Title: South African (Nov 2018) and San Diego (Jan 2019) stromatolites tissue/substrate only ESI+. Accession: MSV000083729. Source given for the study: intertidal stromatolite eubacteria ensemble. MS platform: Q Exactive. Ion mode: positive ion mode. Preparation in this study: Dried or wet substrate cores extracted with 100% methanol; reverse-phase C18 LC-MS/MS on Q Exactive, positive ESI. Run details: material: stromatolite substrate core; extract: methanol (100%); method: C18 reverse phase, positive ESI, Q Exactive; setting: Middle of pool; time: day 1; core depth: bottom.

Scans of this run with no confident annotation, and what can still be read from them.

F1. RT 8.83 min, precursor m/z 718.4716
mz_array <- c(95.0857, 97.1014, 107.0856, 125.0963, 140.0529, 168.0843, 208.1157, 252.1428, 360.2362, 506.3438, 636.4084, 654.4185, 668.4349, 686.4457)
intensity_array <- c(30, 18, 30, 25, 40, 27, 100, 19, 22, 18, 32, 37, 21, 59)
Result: Precursor loses CH4O to 686.4457. Low-mass fragments fit 125.0963 C8H13O+, 107.0856 C8H11+, 97.1014 C7H13+, 95.0857 C7H11+. Formula: undetermined. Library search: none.

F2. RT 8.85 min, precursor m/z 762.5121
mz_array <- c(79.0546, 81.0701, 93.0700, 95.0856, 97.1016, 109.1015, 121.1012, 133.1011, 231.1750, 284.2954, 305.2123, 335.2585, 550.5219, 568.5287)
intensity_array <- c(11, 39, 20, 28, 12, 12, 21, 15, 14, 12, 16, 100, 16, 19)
ion <- c("C6H7+", "C6H9+", "C7H9+", "C7H11+", "C7H13+", "C8H13+", "C9H13+", "C10H13+", "C16H23O+", "C18H38NO+", "C19H29O3+", "C21H35O3+", "C35H68NO3+", NA)
Result: Ion C43H73NO8P+, likely [M+H]+ of C43H72NO8P; structure open.

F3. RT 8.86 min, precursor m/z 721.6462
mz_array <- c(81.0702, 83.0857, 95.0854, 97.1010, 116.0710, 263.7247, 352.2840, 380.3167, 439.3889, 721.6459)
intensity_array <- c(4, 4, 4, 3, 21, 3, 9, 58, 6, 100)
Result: Low-mass fragments fit 116.0710 C5H10NO2+, 97.1010 C7H13+, 95.0854 C7H11+, 83.0857 C6H11+, 81.0702 C6H9+. Formula candidates: C44H85N2O5+ (score 0.48, explains 94%). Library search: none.

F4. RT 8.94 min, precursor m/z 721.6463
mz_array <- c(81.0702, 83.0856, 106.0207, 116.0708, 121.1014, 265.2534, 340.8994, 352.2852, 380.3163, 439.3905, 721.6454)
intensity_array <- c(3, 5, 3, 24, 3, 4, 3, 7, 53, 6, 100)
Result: Formula candidates: C44H85N2O5+ (score 0.52, explains 88%). Assuming C44H85N2O5+: peaks explained: 439.3905 C26H51N2O3+, 380.3163 C23H42NO3+, 352.2852 C21H38NO3+, 265.2534 C18H33O+, 121.1014 C9H13+, 116.0708 C5H10NO2+, 83.0856 C6H11+, 81.0702 C6H9+. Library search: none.

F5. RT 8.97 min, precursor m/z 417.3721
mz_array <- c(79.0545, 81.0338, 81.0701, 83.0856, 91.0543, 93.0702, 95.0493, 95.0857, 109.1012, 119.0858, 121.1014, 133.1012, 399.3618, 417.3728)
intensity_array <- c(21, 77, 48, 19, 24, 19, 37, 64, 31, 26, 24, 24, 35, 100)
ion <- c("C6H7+", "C5H5O+", "C6H9+", "C6H11+", "C7H7+", "C7H9+", "C6H7O+", "C7H11+", "C8H13+", "C9H11+", "C9H13+", "C10H13+", "C28H47O+ (loss of H2O)", "C28H49O2+ precursor")
Result: Best ion formula, uncertain: C28H49O2+.

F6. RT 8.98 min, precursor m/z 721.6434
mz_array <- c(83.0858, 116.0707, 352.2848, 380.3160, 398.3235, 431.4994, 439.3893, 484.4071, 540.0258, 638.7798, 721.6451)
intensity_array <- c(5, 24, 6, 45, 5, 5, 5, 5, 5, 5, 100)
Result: Low-mass fragments fit 116.0707 C5H10NO2+, 83.0858 C6H11+. Formula: undetermined. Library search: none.

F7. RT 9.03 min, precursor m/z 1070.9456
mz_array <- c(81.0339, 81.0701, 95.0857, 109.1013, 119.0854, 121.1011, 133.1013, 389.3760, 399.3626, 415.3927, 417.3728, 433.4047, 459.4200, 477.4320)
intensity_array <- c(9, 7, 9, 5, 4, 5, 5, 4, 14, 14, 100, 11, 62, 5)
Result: Low-mass fragments fit 133.1013 C10H13+, 121.1011 C9H13+, 95.0857 C7H11+, 81.0701 C6H9+, 81.0339 C5H5O+. Formula: undetermined. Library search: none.

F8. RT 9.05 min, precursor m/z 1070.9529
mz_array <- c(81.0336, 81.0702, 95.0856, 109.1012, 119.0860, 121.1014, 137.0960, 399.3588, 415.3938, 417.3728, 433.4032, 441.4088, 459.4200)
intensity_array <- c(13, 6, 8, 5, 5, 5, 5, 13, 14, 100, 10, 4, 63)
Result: Low-mass fragments fit 121.1014 C9H13+, 119.0860 C9H11+, 95.0856 C7H11+, 81.0702 C6H9+, 81.0336 C5H5O+. Formula: undetermined. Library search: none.

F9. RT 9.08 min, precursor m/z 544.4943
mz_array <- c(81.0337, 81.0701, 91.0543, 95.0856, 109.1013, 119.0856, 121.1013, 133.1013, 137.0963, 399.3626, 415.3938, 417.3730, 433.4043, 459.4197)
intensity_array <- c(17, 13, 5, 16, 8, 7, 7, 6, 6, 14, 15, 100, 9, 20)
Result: Ion C32H66NO5+, likely [M+NH4]+ of C32H62O5; structure open. Much of the strong signal is not assigned to this ion.

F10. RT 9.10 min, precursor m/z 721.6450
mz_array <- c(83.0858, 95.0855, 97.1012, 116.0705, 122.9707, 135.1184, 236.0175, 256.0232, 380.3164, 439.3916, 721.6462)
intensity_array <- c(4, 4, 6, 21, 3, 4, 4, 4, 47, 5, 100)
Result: Low-mass fragments fit 116.0705 C5H10NO2+, 97.1012 C7H13+, 95.0855 C7H11+, 83.0858 C6H11+. Formula candidates: C44H85N2O5+ (score 0.44, explains 79%). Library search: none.

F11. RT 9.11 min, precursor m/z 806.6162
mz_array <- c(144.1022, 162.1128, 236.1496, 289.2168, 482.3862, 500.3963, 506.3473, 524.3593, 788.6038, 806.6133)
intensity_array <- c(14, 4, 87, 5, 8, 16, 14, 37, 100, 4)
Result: Precursor loses H2O to 788.6038. Low-mass fragments fit 144.1022 C7H14NO2+. Formula: undetermined. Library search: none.

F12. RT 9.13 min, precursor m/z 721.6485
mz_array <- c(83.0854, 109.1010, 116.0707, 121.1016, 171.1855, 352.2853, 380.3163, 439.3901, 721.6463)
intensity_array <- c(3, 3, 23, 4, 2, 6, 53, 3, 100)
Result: Low-mass fragments fit 121.1016 C9H13+, 116.0707 C5H10NO2+, 109.1010 C8H13+, 83.0854 C6H11+. Formula candidates: C44H85N2O5+ (score 0.12, explains 100%). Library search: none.

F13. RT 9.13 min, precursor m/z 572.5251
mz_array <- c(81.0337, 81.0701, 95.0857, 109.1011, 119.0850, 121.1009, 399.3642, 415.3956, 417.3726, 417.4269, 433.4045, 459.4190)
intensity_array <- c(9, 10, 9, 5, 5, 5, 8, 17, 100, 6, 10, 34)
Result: Best ion formula, uncertain: C34H70NO5+. This scan alone may not settle the call. Much of the strong signal is not assigned to this ion.

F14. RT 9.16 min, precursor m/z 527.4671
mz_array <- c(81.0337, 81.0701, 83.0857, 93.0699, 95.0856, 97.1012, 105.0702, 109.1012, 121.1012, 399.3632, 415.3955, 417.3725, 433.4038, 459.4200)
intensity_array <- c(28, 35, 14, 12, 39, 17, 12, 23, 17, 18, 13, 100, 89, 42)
ion <- c("C5H5O+", "C6H9+", "C6H11+", "C7H9+", "C7H11+", "C7H13+", "C8H9+", "C8H13+", "C9H13+", NA, "C29H51O+ (loss of C3H12O4)", NA, "C29H53O2+ (loss of C3H10O3)", "C31H55O2+ (loss of CH8O3)")
Result: Ion C32H63O5+, likely [M+H]+ of C32H62O5; structure open. This scan alone may not settle the call.

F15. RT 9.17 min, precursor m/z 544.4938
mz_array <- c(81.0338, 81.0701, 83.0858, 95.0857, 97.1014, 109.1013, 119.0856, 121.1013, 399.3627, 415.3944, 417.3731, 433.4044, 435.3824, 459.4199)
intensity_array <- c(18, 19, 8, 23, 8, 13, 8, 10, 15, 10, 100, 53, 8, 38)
ion <- c("C5H5O+", "C6H9+", "C6H11+", "C7H11+", "C7H13+", "C8H13+", "C9H11+", "C9H13+", NA, "C29H51O+ (loss of C3H15NO4)", NA, "C29H53O2+ (loss of C3H13NO3)", NA, "C31H55O2+ (loss of CH11NO3)")
Result: Ion C32H66NO5+, likely [M+NH4]+ of C32H62O5; structure open.

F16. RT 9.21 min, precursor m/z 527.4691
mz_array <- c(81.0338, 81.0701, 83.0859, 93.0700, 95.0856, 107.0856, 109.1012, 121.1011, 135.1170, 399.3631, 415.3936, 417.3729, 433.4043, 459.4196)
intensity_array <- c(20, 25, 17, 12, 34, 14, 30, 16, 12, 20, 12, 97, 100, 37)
ion <- c("C5H5O+", "C6H9+", "C6H11+", "C7H9+", "C7H11+", "C8H11+", "C8H13+", "C9H13+", "C10H15+", NA, "C29H51O+ (loss of C3H12O4)", NA, "C29H53O2+ (loss of C3H10O3)", "C31H55O2+ (loss of CH8O3)")
Result: Best ion formula, uncertain: C32H63O5+. This scan alone may not settle the call.

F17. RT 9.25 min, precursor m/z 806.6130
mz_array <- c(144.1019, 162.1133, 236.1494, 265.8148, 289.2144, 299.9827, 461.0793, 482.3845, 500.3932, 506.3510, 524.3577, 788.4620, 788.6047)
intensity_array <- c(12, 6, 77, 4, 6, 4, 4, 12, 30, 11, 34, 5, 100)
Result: Precursor loses H2O to 788.6047. Low-mass fragments fit 162.1133 C7H16NO3+. Formula: undetermined. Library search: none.

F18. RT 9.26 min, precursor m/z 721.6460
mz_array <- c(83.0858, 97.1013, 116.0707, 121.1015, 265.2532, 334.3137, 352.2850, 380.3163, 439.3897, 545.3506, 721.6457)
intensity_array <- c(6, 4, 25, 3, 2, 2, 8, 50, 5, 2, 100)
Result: Low-mass fragments fit 121.1015 C9H13+, 116.0707 C5H10NO2+, 97.1013 C7H13+, 83.0858 C6H11+. Formula candidates: C44H85N2O5+ (score 0.46, explains 90%). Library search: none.

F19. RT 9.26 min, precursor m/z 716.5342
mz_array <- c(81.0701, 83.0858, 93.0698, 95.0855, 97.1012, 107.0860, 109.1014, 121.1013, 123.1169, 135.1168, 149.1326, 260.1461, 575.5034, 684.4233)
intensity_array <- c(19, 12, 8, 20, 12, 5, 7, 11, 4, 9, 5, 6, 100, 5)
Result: Low-mass fragments fit 135.1168 C10H15+, 121.1013 C9H13+, 109.1014 C8H13+, 107.0860 C8H11+, 97.1012 C7H13+, 95.0855 C7H11+, 93.0698 C7H9+, 83.0858 C6H11+, 81.0701 C6H9+. Formula candidates: C39H74NO10+ (score 0.20, explains 89%). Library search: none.

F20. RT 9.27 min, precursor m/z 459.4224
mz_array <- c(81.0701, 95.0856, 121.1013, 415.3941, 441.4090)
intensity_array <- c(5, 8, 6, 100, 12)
ion <- c("C6H9+", "C7H11+", "C9H13+", "C29H51O+ (loss of C2H4O)", "C31H53O+ (loss of H2O)")
Result: Best ion formula, uncertain: C31H55O2+. This scan alone may not settle the call.

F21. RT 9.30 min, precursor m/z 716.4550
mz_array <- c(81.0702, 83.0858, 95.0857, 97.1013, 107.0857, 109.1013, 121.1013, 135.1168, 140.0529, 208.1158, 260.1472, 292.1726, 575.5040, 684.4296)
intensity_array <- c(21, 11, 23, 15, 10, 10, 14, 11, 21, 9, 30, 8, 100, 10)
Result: Low-mass fragments fit 135.1168 C10H15+, 121.1013 C9H13+, 109.1013 C8H13+, 107.0857 C8H11+, 97.1013 C7H13+, 95.0857 C7H11+, 83.0858 C6H11+, 81.0702 C6H9+. Formula: undetermined. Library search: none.

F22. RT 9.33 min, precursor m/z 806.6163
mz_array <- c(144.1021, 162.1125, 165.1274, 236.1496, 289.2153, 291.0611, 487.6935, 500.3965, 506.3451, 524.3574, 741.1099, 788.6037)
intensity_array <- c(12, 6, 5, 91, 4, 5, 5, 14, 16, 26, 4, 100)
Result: Precursor loses H2O to 788.6037. Low-mass fragments fit 144.1021 C7H14NO2+. Formula: undetermined. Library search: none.

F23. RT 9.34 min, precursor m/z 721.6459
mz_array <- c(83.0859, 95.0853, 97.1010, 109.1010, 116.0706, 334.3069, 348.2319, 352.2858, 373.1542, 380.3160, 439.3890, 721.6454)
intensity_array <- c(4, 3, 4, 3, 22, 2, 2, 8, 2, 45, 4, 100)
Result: Low-mass fragments fit 116.0706 C5H10NO2+, 109.1010 C8H13+, 97.1010 C7H13+, 95.0853 C7H11+, 83.0859 C6H11+. Formula candidates: C44H85N2O5+ (score 0.47, explains 95%). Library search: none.

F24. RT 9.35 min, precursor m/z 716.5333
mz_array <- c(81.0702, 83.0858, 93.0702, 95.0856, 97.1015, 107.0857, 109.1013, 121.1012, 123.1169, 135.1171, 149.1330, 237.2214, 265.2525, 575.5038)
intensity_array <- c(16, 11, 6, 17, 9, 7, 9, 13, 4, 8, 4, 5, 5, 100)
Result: Low-mass fragments fit 135.1171 C10H15+, 121.1012 C9H13+, 109.1013 C8H13+, 107.0857 C8H11+, 97.1015 C7H13+, 95.0856 C7H11+, 93.0702 C7H9+, 83.0858 C6H11+, 81.0702 C6H9+. Formula candidates: C39H74NO10+ (score 0.48, explains 97%). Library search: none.

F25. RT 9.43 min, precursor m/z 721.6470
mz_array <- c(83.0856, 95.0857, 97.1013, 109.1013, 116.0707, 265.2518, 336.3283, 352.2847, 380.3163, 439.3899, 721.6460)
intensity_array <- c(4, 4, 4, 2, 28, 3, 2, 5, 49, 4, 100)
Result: Low-mass fragments fit 116.0707 C5H10NO2+, 97.1013 C7H13+, 95.0857 C7H11+, 83.0856 C6H11+. Formula candidates: C44H85N2O5+ (score 0.29, explains 86%). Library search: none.

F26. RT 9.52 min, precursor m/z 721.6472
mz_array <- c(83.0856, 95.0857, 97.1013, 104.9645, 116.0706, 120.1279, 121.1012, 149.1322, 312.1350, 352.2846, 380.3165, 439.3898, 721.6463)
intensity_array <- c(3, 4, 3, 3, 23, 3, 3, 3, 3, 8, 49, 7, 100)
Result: Low-mass fragments fit 149.1322 C11H17+, 121.1012 C9H13+, 116.0706 C5H10NO2+, 97.1013 C7H13+, 95.0857 C7H11+, 83.0856 C6H11+. Formula candidates: C44H85N2O5+ (score 0.21, explains 89%). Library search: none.

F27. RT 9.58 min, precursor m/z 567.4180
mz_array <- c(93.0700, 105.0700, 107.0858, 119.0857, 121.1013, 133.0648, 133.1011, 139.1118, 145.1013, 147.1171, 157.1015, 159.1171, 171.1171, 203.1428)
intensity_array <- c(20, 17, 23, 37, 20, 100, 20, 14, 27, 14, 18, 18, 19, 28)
ion <- c("C7H9+", "C8H9+", "C8H11+", "C9H11+", "C9H13+", "C9H9O+", "C10H13+", "C9H15O+", "C11H13+", "C11H15+", "C12H13+", "C12H15+", "C13H15+", "C14H19O+")
Result: [M+H]+ of C40H54O2; a weak lead is 4'-hydroxyechinenone, CC(C=CC=C(C)C=CC1=C(C)C(=O)CCC1(C)C)=CC=CC=C(C)C=CC=C(C)C=CC1=C(C)C(O)CCC1(C)C or something close to it.
Structure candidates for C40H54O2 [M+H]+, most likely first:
- 3'-Hydroxyechinenone, CC(C=CC=C(C)C=CC1=C(C)CC(O)CC1(C)C)=CC=CC=C(C)C=CC=C(C)C=CC1=C(C)C(=O)CCC1(C)C, p=17%
- 4'-hydroxyechinenone, CC(C=CC=C(C)C=CC1=C(C)C(=O)CCC1(C)C)=CC=CC=C(C)C=CC=C(C)C=CC1=C(C)C(O)CCC1(C)C, p=10%
- CC(C=CC=C(C)C=CC1=C(C)C(=O)CCC1(C)C)=CC=CC=C(C)C=CC=C(C)C=CC1=C(C)CCC(O)C1(C)C, p=4%
- something else, p=69%

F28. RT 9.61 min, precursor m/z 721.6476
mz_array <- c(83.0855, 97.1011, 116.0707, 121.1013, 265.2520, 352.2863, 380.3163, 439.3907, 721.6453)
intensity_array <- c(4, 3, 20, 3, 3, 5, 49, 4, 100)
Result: Low-mass fragments fit 121.1013 C9H13+, 116.0707 C5H10NO2+, 97.1011 C7H13+, 83.0855 C6H11+. Formula candidates: C44H85N2O5+ (score 0.26, explains 91%). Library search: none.

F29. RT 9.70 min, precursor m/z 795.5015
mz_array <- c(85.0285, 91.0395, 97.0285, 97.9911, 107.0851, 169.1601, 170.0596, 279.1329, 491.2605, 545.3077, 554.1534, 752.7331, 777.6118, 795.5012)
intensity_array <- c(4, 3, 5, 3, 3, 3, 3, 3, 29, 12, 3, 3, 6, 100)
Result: Low-mass fragments fit 107.0851 C8H11+, 97.0285 C5H5O2+, 91.0395 C3H7O3+, 85.0285 C4H5O2+. Formula: undetermined. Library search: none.
